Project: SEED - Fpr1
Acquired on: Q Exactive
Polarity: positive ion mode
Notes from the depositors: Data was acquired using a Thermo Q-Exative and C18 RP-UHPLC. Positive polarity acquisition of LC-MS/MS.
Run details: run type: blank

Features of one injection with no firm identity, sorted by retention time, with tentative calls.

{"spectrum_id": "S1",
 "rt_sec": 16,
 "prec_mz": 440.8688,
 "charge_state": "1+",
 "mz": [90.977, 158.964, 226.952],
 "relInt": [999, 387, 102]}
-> Likely inorganic or metal-containing ion.

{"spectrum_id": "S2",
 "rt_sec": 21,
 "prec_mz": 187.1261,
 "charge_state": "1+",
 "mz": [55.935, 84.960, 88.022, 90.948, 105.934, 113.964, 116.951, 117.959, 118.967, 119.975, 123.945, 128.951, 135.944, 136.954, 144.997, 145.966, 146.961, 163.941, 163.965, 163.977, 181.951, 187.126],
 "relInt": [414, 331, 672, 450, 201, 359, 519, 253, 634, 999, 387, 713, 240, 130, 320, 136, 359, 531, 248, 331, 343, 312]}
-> Likely inorganic or metal-containing ion.

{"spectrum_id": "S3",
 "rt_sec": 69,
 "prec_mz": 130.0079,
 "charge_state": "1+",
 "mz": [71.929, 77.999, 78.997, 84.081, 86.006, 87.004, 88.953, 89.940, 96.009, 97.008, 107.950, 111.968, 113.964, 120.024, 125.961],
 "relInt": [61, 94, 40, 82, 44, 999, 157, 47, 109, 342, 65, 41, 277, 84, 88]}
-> Not annotated.

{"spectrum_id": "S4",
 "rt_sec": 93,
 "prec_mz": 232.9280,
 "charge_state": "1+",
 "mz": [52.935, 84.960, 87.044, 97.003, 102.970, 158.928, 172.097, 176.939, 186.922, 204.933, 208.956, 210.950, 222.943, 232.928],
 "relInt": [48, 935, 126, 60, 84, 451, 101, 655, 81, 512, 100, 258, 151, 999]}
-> Likely inorganic or metal-containing ion.

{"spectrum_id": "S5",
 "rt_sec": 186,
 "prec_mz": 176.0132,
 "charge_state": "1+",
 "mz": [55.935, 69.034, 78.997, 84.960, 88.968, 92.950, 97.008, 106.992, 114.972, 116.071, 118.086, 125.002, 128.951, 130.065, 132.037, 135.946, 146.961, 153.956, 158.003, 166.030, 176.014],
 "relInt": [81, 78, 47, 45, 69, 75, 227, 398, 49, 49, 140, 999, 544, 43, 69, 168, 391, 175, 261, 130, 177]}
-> Neutral losses: H2O to 158.003.

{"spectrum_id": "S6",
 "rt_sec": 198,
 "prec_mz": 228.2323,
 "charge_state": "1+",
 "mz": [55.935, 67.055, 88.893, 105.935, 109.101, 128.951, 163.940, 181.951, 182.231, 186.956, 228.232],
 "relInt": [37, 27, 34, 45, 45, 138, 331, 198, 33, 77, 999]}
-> Likely inorganic or metal-containing ion.

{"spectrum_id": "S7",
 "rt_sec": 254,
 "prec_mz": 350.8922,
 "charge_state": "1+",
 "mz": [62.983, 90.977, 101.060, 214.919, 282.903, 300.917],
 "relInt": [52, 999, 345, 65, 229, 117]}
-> Likely inorganic or metal-containing ion.

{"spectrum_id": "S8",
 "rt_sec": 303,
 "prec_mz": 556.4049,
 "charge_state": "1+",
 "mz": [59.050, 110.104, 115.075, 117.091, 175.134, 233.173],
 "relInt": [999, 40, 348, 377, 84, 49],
 "annotation": ["C3H7O+", "", "C6H11O2+", "C6H13O2+", "C9H19O3+", "C12H25O4+"]}
-> C27H58NO10+; most likely C27H54O10 as [M+NH4]+. No structure assigned. Class: Organooxygen compounds. A better scan would help confirm this.
Chance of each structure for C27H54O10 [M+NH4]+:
  10% CC(O)COC(C)COC(C)COC(C)COC(C)COC(C)COC(C)COC(C)COCC1CO1 (in silico)
  3% CC(CO)OCC(C)OCC(C)OCC(C)OCC(C)OCC(C)OCC(C)OCC(C)OCC1CO1 (in silico)
  87% other

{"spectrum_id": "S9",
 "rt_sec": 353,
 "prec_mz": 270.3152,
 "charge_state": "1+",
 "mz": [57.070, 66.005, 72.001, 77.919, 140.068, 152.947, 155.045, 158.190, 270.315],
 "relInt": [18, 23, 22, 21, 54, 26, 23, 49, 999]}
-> Best ion formula, uncertain: C18H40N+.

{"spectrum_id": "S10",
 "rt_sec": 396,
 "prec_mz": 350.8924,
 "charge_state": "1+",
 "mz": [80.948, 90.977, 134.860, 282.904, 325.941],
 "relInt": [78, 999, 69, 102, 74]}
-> Likely inorganic or metal-containing ion.

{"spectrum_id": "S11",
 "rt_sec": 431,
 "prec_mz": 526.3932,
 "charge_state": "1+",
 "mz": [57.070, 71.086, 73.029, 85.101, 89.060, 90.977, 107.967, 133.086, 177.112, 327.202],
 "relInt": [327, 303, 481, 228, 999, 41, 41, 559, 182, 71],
 "annotation": ["C4H9+", "C5H11+", "C3H5O2+", "C6H13+", "C4H9O2+", "", "", "C6H13O3+", "C8H17O4+", "C14H31O8+ (loss of C12H25NO)"]}
-> C26H56NO9+; most likely C26H52O9 as [M+NH4]+. No structure assigned. A better scan would help confirm this.
Chance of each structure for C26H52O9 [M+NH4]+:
  8% CCCCCCCCCCCOCCOCCOCCOCCOCCOCCOCCOC=O (in silico)
  5% CCCCCCCCCCCC(=O)OCCOCCOCCOCCOCCOCCOCCO
  87% other

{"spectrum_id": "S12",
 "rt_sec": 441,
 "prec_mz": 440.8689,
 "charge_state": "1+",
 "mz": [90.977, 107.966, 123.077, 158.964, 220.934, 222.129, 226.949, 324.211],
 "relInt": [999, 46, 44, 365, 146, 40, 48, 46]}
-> Likely inorganic or metal-containing ion.
